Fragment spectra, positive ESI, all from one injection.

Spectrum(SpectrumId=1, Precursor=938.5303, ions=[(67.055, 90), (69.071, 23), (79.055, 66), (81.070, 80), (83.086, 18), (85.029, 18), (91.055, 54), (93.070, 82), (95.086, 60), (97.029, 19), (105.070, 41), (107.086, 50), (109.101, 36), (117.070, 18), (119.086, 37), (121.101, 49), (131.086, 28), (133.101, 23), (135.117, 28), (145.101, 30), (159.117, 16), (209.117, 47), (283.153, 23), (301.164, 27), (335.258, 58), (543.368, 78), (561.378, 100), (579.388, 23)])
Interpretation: By mass alone: 159.117 C12H15+, 145.101 C11H13+, 135.117 C10H15+, 133.101 C10H13+, 131.086 C10H11+, 121.101 C9H13+, 119.086 C9H11+, 117.070 C9H9+, 109.101 C8H13+, 107.086 C8H11+, 105.070 C8H9+, 97.029 C5H5O2+, 95.086 C7H11+, 93.070 C7H9+, 91.055 C7H7+, 85.029 C4H5O2+, 83.086 C6H11+, 81.070 C6H9+, 79.055 C6H7+, 69.071 C5H9+, 67.055 C5H7+. Formula: undetermined. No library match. Energy setting: 27.5.

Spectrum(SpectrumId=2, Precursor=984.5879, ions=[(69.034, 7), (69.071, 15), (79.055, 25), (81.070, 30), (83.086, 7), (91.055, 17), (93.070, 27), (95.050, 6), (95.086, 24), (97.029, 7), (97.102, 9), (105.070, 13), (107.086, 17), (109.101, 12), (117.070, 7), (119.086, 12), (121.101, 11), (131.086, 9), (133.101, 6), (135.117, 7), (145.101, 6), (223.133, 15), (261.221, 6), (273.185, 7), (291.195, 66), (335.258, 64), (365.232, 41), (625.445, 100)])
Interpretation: By mass alone: 145.101 C11H13+, 135.117 C10H15+, 133.101 C10H13+, 131.086 C10H11+, 121.101 C9H13+, 119.086 C9H11+, 117.070 C9H9+, 109.101 C8H13+, 107.086 C8H11+, 105.070 C8H9+, 97.102 C7H13+, 97.029 C5H5O2+, 95.086 C7H11+, 95.050 C6H7O+, 93.070 C7H9+, 91.055 C7H7+, 83.086 C6H11+, 81.070 C6H9+, 79.055 C6H7+, 69.071 C5H9+, 69.034 C4H5O+. Formula: undetermined. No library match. Energy setting: 27.5.

Spectrum(SpectrumId=3, Precursor=956.6288, ions=[(67.055, 100, "C5H7+"), (69.071, 17, "C5H9+"), (71.086, 11, "C5H11+"), (79.055, 45, "C6H7+"), (81.034, 16, "C5H5O+"), (81.070, 67, "C6H9+"), (83.086, 16, "C6H11+"), (85.029, 13, "C4H5O2+"), (91.055, 30, "C7H7+"), (93.070, 42, "C7H9+"), (95.049, 13, "C6H7O+"), (95.086, 47, "C7H11+"), (97.102, 16, "C7H13+"), (105.070, 18, "C8H9+"), (107.086, 24, "C8H11+"), (109.101, 60, "C8H13+"), (119.085, 16, "C9H11+"), (121.101, 19, "C9H13+"), (125.096, 16, "C8H13O+"), (131.085, 12, "C10H11+"), (135.117, 11, "C10H15+"), (173.117, 18, "C9H17O3+"), (229.143, 29, "C12H21O4+"), (261.221, 11, "C18H29O+"), (335.257, 92, "C21H35O3+"), (489.357, 15, "C30H49O5+"), (499.326, 79, "C27H47O8+"), (759.539, 55, "C45H75O9+")])
Interpretation: Tentative composition C51H90NO15+. Energy setting: 27.5.

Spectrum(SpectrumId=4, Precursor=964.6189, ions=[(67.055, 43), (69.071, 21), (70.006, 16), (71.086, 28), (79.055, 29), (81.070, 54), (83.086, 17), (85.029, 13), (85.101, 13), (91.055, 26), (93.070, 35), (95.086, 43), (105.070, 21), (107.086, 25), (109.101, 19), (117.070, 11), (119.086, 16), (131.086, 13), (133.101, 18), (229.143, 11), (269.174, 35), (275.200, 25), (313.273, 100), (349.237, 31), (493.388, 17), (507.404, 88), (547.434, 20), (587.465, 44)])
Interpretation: By mass alone: 133.101 C10H13+, 131.086 C10H11+, 119.086 C9H11+, 117.070 C9H9+, 109.101 C8H13+, 107.086 C8H11+, 105.070 C8H9+, 95.086 C7H11+, 93.070 C7H9+, 91.055 C7H7+, 85.101 C6H13+, 85.029 C4H5O2+, 83.086 C6H11+, 81.070 C6H9+, 79.055 C6H7+, 71.086 C5H11+, 69.071 C5H9+, 67.055 C5H7+. Formula: undetermined. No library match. Energy setting: 27.5.

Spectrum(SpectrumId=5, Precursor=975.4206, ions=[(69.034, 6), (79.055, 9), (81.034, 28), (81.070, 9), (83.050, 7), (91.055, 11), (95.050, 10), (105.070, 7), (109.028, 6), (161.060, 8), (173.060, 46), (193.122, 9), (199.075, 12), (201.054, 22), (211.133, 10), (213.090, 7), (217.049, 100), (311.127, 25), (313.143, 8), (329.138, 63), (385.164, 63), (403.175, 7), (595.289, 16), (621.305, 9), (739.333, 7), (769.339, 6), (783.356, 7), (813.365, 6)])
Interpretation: By mass alone: 109.028 C6H5O2+, 105.070 C8H9+, 95.050 C6H7O+, 91.055 C7H7+, 83.050 C5H7O+, 81.070 C6H9+, 81.034 C5H5O+, 79.055 C6H7+, 69.034 C4H5O+. Formula: undetermined. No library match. Energy setting: 27.5.

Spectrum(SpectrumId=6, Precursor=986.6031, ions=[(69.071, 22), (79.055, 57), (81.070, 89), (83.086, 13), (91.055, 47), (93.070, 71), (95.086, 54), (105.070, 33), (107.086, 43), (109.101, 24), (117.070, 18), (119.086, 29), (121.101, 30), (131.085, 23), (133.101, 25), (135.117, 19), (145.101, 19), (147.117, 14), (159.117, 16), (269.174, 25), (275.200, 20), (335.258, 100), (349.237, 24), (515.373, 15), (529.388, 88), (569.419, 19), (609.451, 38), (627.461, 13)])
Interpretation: By mass alone: 159.117 C12H15+, 147.117 C11H15+, 145.101 C11H13+, 135.117 C10H15+, 133.101 C10H13+, 131.085 C10H11+, 121.101 C9H13+, 119.086 C9H11+, 117.070 C9H9+, 109.101 C8H13+, 107.086 C8H11+, 105.070 C8H9+, 95.086 C7H11+, 93.070 C7H9+, 91.055 C7H7+, 83.086 C6H11+, 81.070 C6H9+, 79.055 C6H7+, 69.071 C5H9+. Formula: undetermined. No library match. Energy setting: 27.5.

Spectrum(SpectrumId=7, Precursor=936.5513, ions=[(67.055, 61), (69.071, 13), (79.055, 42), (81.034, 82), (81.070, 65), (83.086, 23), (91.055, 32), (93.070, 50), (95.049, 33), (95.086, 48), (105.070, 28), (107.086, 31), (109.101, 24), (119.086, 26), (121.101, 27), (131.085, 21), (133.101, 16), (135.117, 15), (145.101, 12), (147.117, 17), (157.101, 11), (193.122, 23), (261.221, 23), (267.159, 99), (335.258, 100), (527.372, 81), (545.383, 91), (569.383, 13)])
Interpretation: By mass alone: 157.101 C12H13+, 147.117 C11H15+, 145.101 C11H13+, 135.117 C10H15+, 133.101 C10H13+, 131.085 C10H11+, 121.101 C9H13+, 119.086 C9H11+, 109.101 C8H13+, 107.086 C8H11+, 105.070 C8H9+, 95.086 C7H11+, 95.049 C6H7O+, 93.070 C7H9+, 91.055 C7H7+, 83.086 C6H11+, 81.070 C6H9+, 81.034 C5H5O+, 79.055 C6H7+, 69.071 C5H9+, 67.055 C5H7+. Formula: undetermined. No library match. Energy setting: 27.5.

Spectrum(SpectrumId=8, Precursor=941.5062, ions=[(67.055, 4, "C5H7+"), (69.034, 3, "C4H5O+"), (73.029, 4, "C3H5O2+"), (79.055, 3, "C6H7+"), (81.034, 3, "C5H5O+"), (81.070, 3, "C6H9+"), (83.086, 1, "C6H11+"), (85.029, 6, "C4H5O2+"), (91.039, 4, "C3H7O3+"), (91.054, 3, "C7H7+"), (93.070, 3, "C7H9+"), (95.050, 1, "C6H7O+"), (95.086, 3, "C7H11+"), (97.029, 6, "C5H5O2+"), (101.023, 2, "C4H5O3+"), (107.086, 2, "C8H11+"), (121.101, 2, "C9H13+"), (127.039, 1, "C6H7O3+"), (243.083, 2, "C9H16NaO6+"), (283.151, 4, "C13H24NaO5+"), (347.095, 3, "C12H20NaO10+"), (405.136, 6, "C15H26NaO11+"), (501.229, 6), (519.291, 8), (663.282, 5, "C28H48NaO16+"), (681.345, 9, "C33H54NaO13+"), (779.452, 2), (941.506, 100, "precursor")])
Interpretation: C46H78NaO18+; most likely C46H78O18 as [M+Na]+. No structure assigned. Energy setting: 27.5.

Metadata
Organism listed for the study: Houttuynia cordata
Acquired on: Q Exactive
Project: Reference metabolome of Houttuynia cordata, several tissues, redundant spectra removed
